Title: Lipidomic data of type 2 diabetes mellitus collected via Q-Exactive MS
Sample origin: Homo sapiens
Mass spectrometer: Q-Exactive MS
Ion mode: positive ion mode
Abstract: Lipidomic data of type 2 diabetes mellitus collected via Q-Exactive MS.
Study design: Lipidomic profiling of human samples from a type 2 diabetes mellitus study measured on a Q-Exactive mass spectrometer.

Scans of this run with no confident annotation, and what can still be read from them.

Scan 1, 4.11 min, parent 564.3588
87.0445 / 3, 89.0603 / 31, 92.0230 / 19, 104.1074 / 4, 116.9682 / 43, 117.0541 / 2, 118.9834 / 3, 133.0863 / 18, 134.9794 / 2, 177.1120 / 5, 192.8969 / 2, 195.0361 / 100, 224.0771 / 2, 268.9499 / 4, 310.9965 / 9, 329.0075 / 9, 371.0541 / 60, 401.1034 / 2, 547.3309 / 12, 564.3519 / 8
Ion formula C24H54NO13+; adduct and structure open. This scan alone may not settle the call.

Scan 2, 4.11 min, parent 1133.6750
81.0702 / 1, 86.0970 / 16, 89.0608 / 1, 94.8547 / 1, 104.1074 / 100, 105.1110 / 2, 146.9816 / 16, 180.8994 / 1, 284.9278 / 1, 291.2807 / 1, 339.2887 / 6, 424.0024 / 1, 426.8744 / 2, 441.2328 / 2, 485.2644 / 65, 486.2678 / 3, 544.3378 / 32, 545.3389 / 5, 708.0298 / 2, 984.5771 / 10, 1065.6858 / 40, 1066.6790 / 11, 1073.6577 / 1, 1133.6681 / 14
Low-mass fragments fit 104.1074 C5H14NO+, 86.0970 C5H12N+. No confident formula. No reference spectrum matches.

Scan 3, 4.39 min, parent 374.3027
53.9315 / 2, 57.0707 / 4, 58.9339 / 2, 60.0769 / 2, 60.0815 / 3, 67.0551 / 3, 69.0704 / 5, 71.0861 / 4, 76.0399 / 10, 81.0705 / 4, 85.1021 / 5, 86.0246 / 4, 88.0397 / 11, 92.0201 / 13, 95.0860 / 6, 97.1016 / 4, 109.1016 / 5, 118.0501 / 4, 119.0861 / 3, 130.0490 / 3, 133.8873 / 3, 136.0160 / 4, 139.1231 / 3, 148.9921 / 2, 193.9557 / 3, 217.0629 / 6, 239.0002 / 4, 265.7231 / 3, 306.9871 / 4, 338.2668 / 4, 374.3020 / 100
Low-mass fragments fit 139.1231 C8H15N2+, 119.0861 C9H11+, 118.0501 C4H8NO3+, 109.1016 C8H13+, 97.1016 C7H13+, 95.0860 C7H11+, 88.0397 C3H6NO2+, 81.0705 C6H9+, 76.0399 C2H6NO2+, 71.0861 C5H11+, 69.0704 C5H9+, 60.0815 C3H10N+. No confident formula. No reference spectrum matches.
